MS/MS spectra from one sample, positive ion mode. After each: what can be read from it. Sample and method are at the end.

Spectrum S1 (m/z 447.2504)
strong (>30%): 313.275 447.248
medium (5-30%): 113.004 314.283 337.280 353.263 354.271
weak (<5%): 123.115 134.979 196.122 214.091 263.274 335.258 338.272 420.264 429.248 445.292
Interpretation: Tentatively CCCCCCCCCCCCCCCC(=O)OCC(O)COP(=O)(O)OC or a related isomer (C20H41O7P, [M+Na]+). Confidence 0.65. RT = 5.9 min.
Peak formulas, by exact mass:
  313.275: C19H37O3+
  335.258: C19H36NaO3+
  353.263: C19H38NaO4+ loss of CH3O3P
  447.248: C20H41NaO7P+ (precursor)
Possible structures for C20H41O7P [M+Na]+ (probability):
  CCCCCCCCCCCCCCCC(=O)OCC(O)COP(=O)(O)OC 65%
  other 35%

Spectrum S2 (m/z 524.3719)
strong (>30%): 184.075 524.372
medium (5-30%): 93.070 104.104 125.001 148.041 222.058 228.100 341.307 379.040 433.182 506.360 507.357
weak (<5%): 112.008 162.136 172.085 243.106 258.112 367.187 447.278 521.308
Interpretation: Ion formula C26H55NO7P+; adduct and structure open. A better scan would help confirm this. Confidence 0.93. RT = 5.9 min.
Peak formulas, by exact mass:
  93.070: C7H9+
  125.001: C2H6O4P+
  148.041: C8H6NO2+
  341.307: C21H41O3+
  367.187: C16H32O7P+
  506.360: C26H53NO6P+ loss of H2O
  524.372: C26H55NO7P+ (precursor)

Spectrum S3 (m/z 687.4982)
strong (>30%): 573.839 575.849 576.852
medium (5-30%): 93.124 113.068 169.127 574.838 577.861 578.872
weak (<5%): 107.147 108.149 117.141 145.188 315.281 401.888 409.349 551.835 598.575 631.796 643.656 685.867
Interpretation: Ion formula C38H72O8P+; adduct and structure open. A better scan would help confirm this. Much of the strong signal is not assigned to this ion. RT = 7.2 min

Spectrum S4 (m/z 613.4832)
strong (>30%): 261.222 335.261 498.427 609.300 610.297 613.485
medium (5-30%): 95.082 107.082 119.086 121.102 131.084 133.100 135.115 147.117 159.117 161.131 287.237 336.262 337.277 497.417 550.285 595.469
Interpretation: C39H65O5+; most likely C39H64O5 as [M+H]+. No structure assigned. Confidence 0.76. RT = 7.8 min.
Peak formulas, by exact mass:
  119.086: C9H11+
  121.102: C9H13+
  131.084: C10H11+
  133.100: C10H13+
  147.117: C11H15+
  159.117: C12H15+
  161.131: C12H17+
  261.222: C18H29O+
  287.237: C20H31O+
  335.261: C21H35O3+
  337.277: C21H37O3+
  595.469: C39H63O4+ loss of H2O
  613.485: C39H65O5+ (precursor)

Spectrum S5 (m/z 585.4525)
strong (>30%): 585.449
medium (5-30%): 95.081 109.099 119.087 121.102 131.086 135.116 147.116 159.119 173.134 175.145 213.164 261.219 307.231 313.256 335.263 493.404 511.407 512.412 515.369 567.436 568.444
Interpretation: Ion formula C37H61O5+; adduct and structure open. Confidence 0.99. RT = 7.9 min.
Peak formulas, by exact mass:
  119.087: C9H11+
  121.102: C9H13+
  131.086: C10H11+
  135.116: C10H15+
  147.116: C11H15+
  173.134: C13H17+
  213.164: C16H21+
  261.219: C18H29O+
  313.256: C22H33O+
  493.404: C34H53O2+ loss of C3H8O3
  515.369: C32H51O5+ loss of C5H10
  567.436: C37H59O4+ loss of H2O
  585.449: C37H61O5+ (precursor)

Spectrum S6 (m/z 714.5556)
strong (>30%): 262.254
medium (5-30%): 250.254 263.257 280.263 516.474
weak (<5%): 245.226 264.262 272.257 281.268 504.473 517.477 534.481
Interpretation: Tentatively the lipid HexCer 34:2;O3 (C40H75NO9, [M+H]+). Confidence 0.52. RT = 8.2 min.
Peak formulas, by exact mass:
  250.254: C17H32N+
  262.254: C18H32N+
  280.263: C18H34NO+
  516.474: C34H62NO2+

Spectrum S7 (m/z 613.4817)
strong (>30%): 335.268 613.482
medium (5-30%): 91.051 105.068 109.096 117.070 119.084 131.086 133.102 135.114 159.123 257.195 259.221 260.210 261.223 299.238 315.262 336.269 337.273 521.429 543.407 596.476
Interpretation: Ion formula probably C39H65O5+. RT = 8.3 min

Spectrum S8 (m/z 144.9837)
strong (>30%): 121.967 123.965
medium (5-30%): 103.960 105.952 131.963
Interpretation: Ion formula probably C5H2N2NaS+. This spectrum alone may not be enough to confirm it. Much of the strong signal is not assigned to this ion. RT = 8.6 min

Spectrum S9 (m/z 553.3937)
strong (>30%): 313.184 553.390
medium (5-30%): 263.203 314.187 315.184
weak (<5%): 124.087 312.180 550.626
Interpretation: C30H58NaO5S+; most likely C30H58O5S as [M+Na]+. No structure assigned. Confidence 0.71. RT = 8.6 min.
Possible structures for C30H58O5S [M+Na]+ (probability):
  Didodecyl 3,3'-sulphinylbispropionate, CCCCCCCCCCCCOC(=O)CC[S+]([O-])CCC(=O)OCCCCCCCCCCCC 37%
  other 63%

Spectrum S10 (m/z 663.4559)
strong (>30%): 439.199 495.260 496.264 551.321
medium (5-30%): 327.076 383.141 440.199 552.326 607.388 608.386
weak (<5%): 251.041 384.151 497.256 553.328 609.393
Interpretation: Likely Tris(2,4-di-tert-butylphenyl)phosphate, CC(C)(C)c1ccc(OP(=O)(Oc2ccc(C(C)(C)C)cc2C(C)(C)C)Oc2ccc(C(C)(C)C)cc2C(C)(C)C)c(C(C)(C)C)c1 (C42H63O4P, [M+H]+). Much of the strong signal is not assigned to this ion. RT = 9.5 min

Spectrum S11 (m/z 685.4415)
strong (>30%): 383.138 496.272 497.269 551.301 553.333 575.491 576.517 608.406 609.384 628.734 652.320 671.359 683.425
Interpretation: Ion formula C42H63NaO4P+; adduct and structure open. Another ion of the same compound would help confirm this. RT = 9.5 min

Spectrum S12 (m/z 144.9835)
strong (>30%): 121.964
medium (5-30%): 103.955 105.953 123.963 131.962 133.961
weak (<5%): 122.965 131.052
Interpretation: Reads as inorganic or metal-containing ion. A better scan would help confirm this. Confidence 0.52. RT = 9.7 min

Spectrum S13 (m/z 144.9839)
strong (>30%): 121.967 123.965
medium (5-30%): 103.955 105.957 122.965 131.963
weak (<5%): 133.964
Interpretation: Ion formula probably C5H2N2NaS+. This spectrum alone may not be enough to confirm it. Much of the strong signal is not assigned to this ion. RT = 10.1 min

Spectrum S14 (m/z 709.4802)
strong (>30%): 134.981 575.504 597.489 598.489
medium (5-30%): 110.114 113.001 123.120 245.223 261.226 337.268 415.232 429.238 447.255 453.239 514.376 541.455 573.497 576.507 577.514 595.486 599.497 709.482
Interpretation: Ion formula C38H71NaO8P+; adduct and structure open. Confidence 0.93. RT = 10.2 min.
Peak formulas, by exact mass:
  134.981: CH5NaO4P+
  447.255: C22H40O7P+
  453.239: C22H39NaO6P+
  573.497: C34H70O4P+
  709.482: C38H71NaO8P+ (precursor)

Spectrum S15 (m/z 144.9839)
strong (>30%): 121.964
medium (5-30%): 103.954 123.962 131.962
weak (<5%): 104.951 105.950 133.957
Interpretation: Reads as inorganic or metal-containing ion. A better scan would help confirm this. Confidence 0.69. RT = 10.5 min

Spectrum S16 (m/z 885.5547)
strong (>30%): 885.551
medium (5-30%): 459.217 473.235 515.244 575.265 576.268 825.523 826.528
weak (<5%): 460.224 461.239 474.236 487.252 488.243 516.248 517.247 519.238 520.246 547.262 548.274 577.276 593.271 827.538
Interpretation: Ion formula probably C55H73N4O6+. Confidence 0.53. RT = 10.6 min.
Peak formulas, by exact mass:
  488.243: C30H34NO5+
  519.238: C32H31N4O3+
  575.265: C35H35N4O4+
  885.551: C55H73N4O6+ (precursor)

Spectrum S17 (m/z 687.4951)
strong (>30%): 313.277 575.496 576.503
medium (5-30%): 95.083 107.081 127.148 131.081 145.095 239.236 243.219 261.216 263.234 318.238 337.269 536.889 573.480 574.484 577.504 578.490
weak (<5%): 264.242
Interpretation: Tentatively CCCCCC=CCC=CCCCCCCCC(=O)OC(COC(=O)CCCCCCCCCCCCCCC)COP(=O)(O)OC or a related isomer (C38H71O8P, [M+H]+). Confidence 0.59. RT = 10.9 min.
Peak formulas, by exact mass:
  127.148: C9H19+
  239.236: C16H31O+
  313.277: C19H37O3+
Possible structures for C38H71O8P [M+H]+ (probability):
  CCCCCC=CCC=CCCCCCCCC(=O)OC(COC(=O)CCCCCCCCCCCCCCC)COP(=O)(O)OC 59%
  CCCCCC=CCC=CCCCCCCCC(=O)OCC(COP(=O)(O)OC)OC(=O)CCCCCCCCCCCCCCC (in silico) 4%
  other 37%

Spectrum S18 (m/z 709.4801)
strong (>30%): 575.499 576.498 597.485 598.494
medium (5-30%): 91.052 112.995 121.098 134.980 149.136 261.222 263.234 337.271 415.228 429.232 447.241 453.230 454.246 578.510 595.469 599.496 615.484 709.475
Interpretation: Tentatively CCCCCC=CCC=CCCCCCCCC(=O)OC(COC(=O)CCCCCCCCCCCCCCC)COP(=O)(O)OC or a related isomer (C38H71O8P, [M+Na]+). Confidence 0.65. RT = 10.9 min.
Possible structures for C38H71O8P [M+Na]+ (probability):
  CCCCCC=CCC=CCCCCCCCC(=O)OC(COC(=O)CCCCCCCCCCCCCCC)COP(=O)(O)OC 65%
  CCCCCC=CCC=CCCCCCCCC(=O)OCC(COP(=O)(O)OC)OC(=O)CCCCCCCCCCCCCCC (in silico) 4%
  CCCCC=CCCCCCCCC(=O)OCC(COP(=O)(O)OC)OC(=O)CCCCCCCCCC=CCCCCCCCC 3%
  other 28%

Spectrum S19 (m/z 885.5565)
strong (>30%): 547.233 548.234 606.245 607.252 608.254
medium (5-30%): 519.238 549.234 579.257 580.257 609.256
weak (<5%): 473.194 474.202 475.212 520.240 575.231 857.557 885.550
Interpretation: C55H73N4O6+; most likely C55H72N4O6 as [M+H]+. No structure assigned. Confidence 0.90. RT = 11.0 min.
Peak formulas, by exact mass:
  519.238: C32H31N4O3+
  547.233: C33H31N4O4+
  579.257: C34H35N4O5+
  607.252: C35H35N4O6+
  885.550: C55H73N4O6+ (precursor)
Possible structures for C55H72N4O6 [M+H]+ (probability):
  C=CC1=C(C)C2=NC1=CC1=NC(=C(CC)C1=CO)C=c1[nH]c3c(c1C)C(=O)C(C(=O)OC)C=3C1=NC(=C2)C(C)C1CCC(=O)OCC=C(C)CCCC(C)CCCC(C)CCCC(C)C 30%
  C=CC1=C(C)C2=NC1=CC1=NC(=CC3=NC4=C(C5=NC(=C2)C(C)C5CCC(=O)OCC=C(C)CCCC(C)CCCC(C)CCCC(C)C)C(O)(C(=O)OC)C(=O)C4=C3C)C(CC)=C1C 7%
  C=CC1=C2C=C3N=C(C=c4[nH]c5c(c4C)C(=O)C(C(=O)OC)C=5C4=NC(=CC(=N2)C1=CO)C(C)C4CCC(=O)OCC=C(C)CCCC(C)CCCC(C)CCCC(C)C)C(CC)=C3C 4%
  other 59%

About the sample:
The study covers: Solanum lycopersicum, Capsicum annuum, Solanum umbelliferum
Acquired on: micrOTOF-Q II
Study design: Untargeted LC-MS/MS metabolomics of dissected aerial tissues of nightshade plants (tomato, pepper, bluewitch nightshade) to map metabolite distribution across plant parts for 3D ion maps. Tissue types such as leaf, stem, flower and fruit are compared.
Extract: ethyl acetate:methanol:water 2:2:1
Material: stem
Data set: 3D Nightshades MTQ
MassIVE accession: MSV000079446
